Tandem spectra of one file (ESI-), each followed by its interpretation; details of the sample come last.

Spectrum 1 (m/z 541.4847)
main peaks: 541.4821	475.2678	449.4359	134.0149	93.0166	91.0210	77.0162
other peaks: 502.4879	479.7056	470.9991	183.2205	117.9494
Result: The ion is C33H65O5-. This ion alone may not settle the call. Some main peaks are unassigned, so the spectrum may be mixed. The spectrum may be mixed. Observed at 1060 s. Energy setting: 30.

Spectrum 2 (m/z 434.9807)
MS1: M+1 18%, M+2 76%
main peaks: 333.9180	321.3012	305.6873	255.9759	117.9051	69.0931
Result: Likely inorganic or metal-containing ion. Observed at 1059 s. Energy setting: 30.

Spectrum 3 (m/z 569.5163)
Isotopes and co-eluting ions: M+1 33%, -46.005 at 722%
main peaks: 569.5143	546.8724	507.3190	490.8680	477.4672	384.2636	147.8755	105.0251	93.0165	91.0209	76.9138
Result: The ion is C35H69O5-. This ion alone may not settle the call. Some main peaks are unassigned, so the spectrum may be mixed. Observed at 1055 s. Energy setting: 30.

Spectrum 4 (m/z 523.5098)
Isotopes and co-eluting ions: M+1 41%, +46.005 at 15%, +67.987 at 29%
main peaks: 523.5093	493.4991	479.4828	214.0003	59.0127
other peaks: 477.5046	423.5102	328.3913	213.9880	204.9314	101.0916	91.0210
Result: The ion is C34H67O3-. Observed at 1059 s. Energy setting: 30.

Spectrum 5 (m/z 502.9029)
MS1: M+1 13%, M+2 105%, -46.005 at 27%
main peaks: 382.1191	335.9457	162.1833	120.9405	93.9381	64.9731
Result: Likely inorganic or metal-containing ion. Observed at 1056 s. Energy setting: 30.

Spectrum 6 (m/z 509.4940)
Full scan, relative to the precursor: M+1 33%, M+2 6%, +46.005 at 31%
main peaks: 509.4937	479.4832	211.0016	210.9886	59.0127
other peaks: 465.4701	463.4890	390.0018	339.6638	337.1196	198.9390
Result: Tentative composition C33H65O3-. This scan alone may not settle the call. Observed at 1055 s. Energy setting: 30.

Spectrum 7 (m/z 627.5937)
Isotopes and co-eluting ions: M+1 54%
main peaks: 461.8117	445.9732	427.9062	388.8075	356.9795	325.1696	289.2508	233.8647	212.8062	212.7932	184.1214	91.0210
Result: Likely inorganic or metal-containing ion. Observed at 1061 s. Energy setting: 30.

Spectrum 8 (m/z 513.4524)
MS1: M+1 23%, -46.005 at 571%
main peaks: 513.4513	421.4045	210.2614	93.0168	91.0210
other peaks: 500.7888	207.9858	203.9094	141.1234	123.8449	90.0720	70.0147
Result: Tentative composition C31H61O5-. This ion alone may not settle the call. Some main peaks are unassigned, so the spectrum may be mixed. Observed at 1054 s. Energy setting: 30.

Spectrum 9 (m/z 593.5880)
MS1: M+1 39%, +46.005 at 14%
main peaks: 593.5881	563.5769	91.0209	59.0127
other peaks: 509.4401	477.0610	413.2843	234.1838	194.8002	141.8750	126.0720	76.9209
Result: Tentative composition C39H77O3-. Observed at 1060 s. Energy setting: 30.

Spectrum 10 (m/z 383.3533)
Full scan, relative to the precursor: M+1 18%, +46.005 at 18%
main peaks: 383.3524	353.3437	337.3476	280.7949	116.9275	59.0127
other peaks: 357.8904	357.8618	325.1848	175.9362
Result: The ion is C24H47O3-. Observed at 1061 s. Energy setting: 30.

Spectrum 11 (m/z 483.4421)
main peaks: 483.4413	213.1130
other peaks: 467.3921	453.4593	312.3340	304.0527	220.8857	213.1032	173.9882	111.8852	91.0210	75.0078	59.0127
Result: Tentative composition C30H59O4-. The spectrum may be mixed. Observed at 1057 s. Energy setting: 30.

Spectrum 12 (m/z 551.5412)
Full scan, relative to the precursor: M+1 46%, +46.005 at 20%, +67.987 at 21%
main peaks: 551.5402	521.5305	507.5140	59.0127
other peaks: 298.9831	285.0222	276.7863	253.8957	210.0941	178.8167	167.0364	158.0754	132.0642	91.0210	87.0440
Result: The ion is C36H71O3-. Observed at 1062 s. Energy setting: 30.

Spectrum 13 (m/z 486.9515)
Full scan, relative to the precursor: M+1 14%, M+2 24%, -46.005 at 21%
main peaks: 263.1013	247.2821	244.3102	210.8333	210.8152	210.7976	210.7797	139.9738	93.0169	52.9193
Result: Likely inorganic or metal-containing ion. Observed at 1063 s. Energy setting: 30.

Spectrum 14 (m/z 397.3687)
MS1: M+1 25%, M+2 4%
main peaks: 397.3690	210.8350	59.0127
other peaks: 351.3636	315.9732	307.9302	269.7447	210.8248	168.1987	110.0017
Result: The ion is C25H49O3-. Observed at 1060 s. Energy setting: 30.

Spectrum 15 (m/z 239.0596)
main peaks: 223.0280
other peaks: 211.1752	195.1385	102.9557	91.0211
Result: Formula candidates: C11H12ClN2O2- 0.36; C8H15O6S- 0.15. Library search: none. Observed at 1059 s. Energy setting: 30.

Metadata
Acquired on: Thermo Q Exactive HF-X Orbitrap
Study design: Lipidomics of plasma lipoprotein fractions separated by size exclusion chromatography from transgenic mice carrying human PNPLA3 I148M or wild-type PNPLA3. The aim is to compare triglyceride abundance across VLDL fractions to assess VLDL secretion differences.
Run details: method: reversed phase C30, polarity switching; run type: pooled QC; chromatography: Reversed phase; Thermo Accucore C30 (150 x 2.1 mm, 2.6 µm); material: Blood (plasma); sec fraction: QC Pool
Title: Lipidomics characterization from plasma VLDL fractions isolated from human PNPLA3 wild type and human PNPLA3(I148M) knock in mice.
